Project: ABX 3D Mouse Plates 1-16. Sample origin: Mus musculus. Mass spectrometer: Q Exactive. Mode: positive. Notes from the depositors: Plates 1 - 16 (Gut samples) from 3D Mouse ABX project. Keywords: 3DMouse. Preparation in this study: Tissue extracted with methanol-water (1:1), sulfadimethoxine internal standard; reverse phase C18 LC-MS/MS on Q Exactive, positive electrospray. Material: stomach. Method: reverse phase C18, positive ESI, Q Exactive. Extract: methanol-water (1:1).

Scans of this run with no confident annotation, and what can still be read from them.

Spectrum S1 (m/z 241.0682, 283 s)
[83.011,0.07] C2H4NaO2+;[108.024,0.06];[124.958,0.07];[159.066,0.46] C7H11O4+ (loss of C2H3NaO2);[180.926,0.07];[181.047,1.00] C7H10NaO4+ (loss of C2H4O2);[241.068,0.56] C9H14NaO6+ (precursor)
Result: Tentatively triacetin, CC(=O)OCC(COC(C)=O)OC(C)=O (C9H14O6, [M+Na]+). Class: Glycerolipids. (p = 0.69).
Chance of each structure for C9H14O6 [M+Na]+: triacetin, CC(=O)OCC(COC(C)=O)OC(C)=O: 0.69; none of these: 0.31

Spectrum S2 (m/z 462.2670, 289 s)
[126.022,1.00] C2H8NO3S+;[159.117,0.18] C12H15+;[199.149,0.19] C15H19+;[208.064,0.24] C7H14NO4S+;[209.133,0.36] C16H17+;[213.164,0.23] C16H21+;[227.144,0.30] C16H19O+;[319.243,0.42] C24H31+;[337.253,0.59] C24H33O+;[462.267,0.62] C26H40NO4S+ (precursor)
Result: Ion formula probably C26H40NO4S+. (p = 0.64)

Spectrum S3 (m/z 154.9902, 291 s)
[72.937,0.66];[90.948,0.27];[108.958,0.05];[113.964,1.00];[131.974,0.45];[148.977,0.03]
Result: Reads as inorganic or metal-containing ion. (p = 0.80)

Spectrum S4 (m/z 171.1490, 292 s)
[55.055,0.09] C4H7+;[72.045,0.78] C3H6NO+ (loss of C6H13N);[83.086,0.20] C6H11+ (loss of C3H8N2O);[89.071,1.00] C3H9N2O+ (loss of C6H10);[93.057,0.06];[107.950,0.06];[125.961,0.09];[130.967,0.15];[148.977,0.25];[171.149,0.94] C9H19N2O+ (precursor)
Result: Tentatively 3-Cyclohexyl-1,1-dimethylurea, CN(C)C(=O)NC1CCCCC1 (C9H18N2O, [M+H]+). (p = 0.58).
Chance of each structure for C9H18N2O [M+H]+: 3-Cyclohexyl-1,1-dimethylurea, CN(C)C(=O)NC1CCCCC1: 0.58; none of these: 0.42

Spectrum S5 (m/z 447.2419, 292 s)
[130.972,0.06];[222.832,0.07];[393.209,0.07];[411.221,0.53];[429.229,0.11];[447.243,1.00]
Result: Precursor loses 2 H2O to 411.221, 3 H2O to 393.209. Formula: undetermined. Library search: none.

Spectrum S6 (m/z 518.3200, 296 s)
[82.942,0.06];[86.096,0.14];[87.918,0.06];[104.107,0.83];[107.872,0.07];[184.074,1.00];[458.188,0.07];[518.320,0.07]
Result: Small ions: 104.107 C5H14NO+, 86.096 C5H12N+. Commonly read as 104.107 (choline), though other structures fit. Candidate ion formulas, none certain: C24H50NNaO7P+, score 0.36. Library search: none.

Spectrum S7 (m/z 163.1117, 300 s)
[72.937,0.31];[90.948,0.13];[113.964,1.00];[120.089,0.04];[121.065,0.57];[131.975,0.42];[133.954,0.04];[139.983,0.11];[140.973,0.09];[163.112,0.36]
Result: Reads as inorganic or metal-containing ion. (p = 0.80)

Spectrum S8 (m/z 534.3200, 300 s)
[86.097,0.26] C5H12N+;[93.946,0.05];[104.107,1.00] C5H14NO+;[139.861,0.06];[146.981,0.08];[184.073,0.27];[351.255,0.06];[448.233,0.06];[475.243,0.31] C21H41NaO8P+ (loss of C3H9N)
Result: A weak lead: LPC 16:0;O, C24H50NO8P, [M+Na]+. (p = 0.96)

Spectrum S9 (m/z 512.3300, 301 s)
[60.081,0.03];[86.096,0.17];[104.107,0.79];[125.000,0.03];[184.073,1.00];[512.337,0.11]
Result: Small ions: 104.107 C5H14NO+, 86.096 C5H12N+. Commonly read as 104.107 (choline), though other structures fit. Formula: undetermined. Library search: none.

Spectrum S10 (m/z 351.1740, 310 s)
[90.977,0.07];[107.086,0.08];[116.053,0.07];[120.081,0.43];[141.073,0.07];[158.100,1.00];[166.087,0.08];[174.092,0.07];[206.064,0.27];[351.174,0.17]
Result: Candidate ion formulas, none certain: C18H27N2O3S+, score 0.74. If right, neutral C18H26N2O3S, [M+H]+. Under C18H27N2O3S+: fragment formulas: 206.064 C11H12NOS+, 174.092 C11H12NO+, 166.087 C9H12NO2+, 158.100 C8H16NS+, 141.073 C8H13S+, 120.081 C8H10N+, 116.053 C5H10NS+, 107.086 C8H11+. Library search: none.

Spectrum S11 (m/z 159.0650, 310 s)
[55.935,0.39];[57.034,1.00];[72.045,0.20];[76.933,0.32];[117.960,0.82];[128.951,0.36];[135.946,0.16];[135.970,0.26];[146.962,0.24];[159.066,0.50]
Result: Ion formula probably C7H11O4+. Possibly formed in the source.

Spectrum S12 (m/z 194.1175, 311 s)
[58.066,0.18] C3H8N+;[107.049,0.04] C7H7O+ (loss of C4H9NO);[135.044,0.74] C8H7O2+ (loss of C3H9N);[194.118,1.00] C11H16NO2+ (precursor)
Result: Tentatively (4-carboxyphenyl)methyl-trimethylazanium, C[N+](C)(C)Cc1ccc(C(=O)O)cc1 (C11H16NO2, [M]+). (p = 0.58).
Chance of each structure for C11H16NO2 [M]+: (4-carboxyphenyl)methyl-trimethylazanium, C[N+](C)(C)Cc1ccc(C(=O)O)cc1: 0.58; (3-carboxyphenyl)methyl-trimethylazanium, C[N+](C)(C)Cc1cccc(C(=O)O)c1: 0.06; none of these: 0.36

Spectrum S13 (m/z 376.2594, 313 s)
[57.070,0.12] C4H9+;[209.129,0.09] C11H17N2O2+;[210.113,0.01] C11H16NO3+;[218.129,0.02] C12H16N3O+;[275.175,0.03] C16H23N2O2+;[292.202,0.06] C16H26N3O2+ (loss of C5H8O);[293.186,0.09] C16H25N2O3+ (loss of C5H9N);[302.187,0.15] C17H24N3O2+ (loss of C4H10O);[358.249,0.01] C21H32N3O2+ (loss of H2O);[376.260,1.00] C21H34N3O3+ (precursor)
Result: [M+H]+ of C21H33N3O3, probably CC(C)(C)C(=O)Nc1cc(NC(=O)C(C)(C)C)cc(NC(=O)C(C)(C)C)c1. Class: Benzene and substituted derivatives. (p = 0.76).
Chance of each structure for C21H33N3O3 [M+H]+: CC(C)(C)C(=O)Nc1cc(NC(=O)C(C)(C)C)cc(NC(=O)C(C)(C)C)c1: 0.76; none of these: 0.24

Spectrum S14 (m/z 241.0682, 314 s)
[83.915,0.06];[159.065,0.39] C7H11O4+ (loss of C2H3NaO2);[169.089,0.06];[181.047,1.00] C7H10NaO4+ (loss of C2H4O2);[208.883,0.12];[241.069,0.58] C9H14NaO6+ (precursor)
Result: [M+Na]+ of C9H14O6, probably triacetin, CC(=O)OCC(COC(C)=O)OC(C)=O. (p = 0.89).
Chance of each structure for C9H14O6 [M+Na]+: triacetin, CC(=O)OCC(COC(C)=O)OC(C)=O: 0.89; none of these: 0.11

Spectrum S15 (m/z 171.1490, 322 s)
[55.055,0.08] C4H7+;[72.045,0.72] C3H6NO+ (loss of C6H13N);[83.086,0.18] C6H11+ (loss of C3H8N2O);[89.071,1.00] C3H9N2O+ (loss of C6H10);[107.950,0.05];[125.961,0.09];[130.967,0.14];[148.977,0.33];[171.149,1.00] C9H19N2O+ (precursor)
Result: Tentatively 3-Cyclohexyl-1,1-dimethylurea, CN(C)C(=O)NC1CCCCC1 (C9H18N2O, [M+H]+). (p = 0.58).
Chance of each structure for C9H18N2O [M+H]+: 3-Cyclohexyl-1,1-dimethylurea, CN(C)C(=O)NC1CCCCC1: 0.58; none of these: 0.42
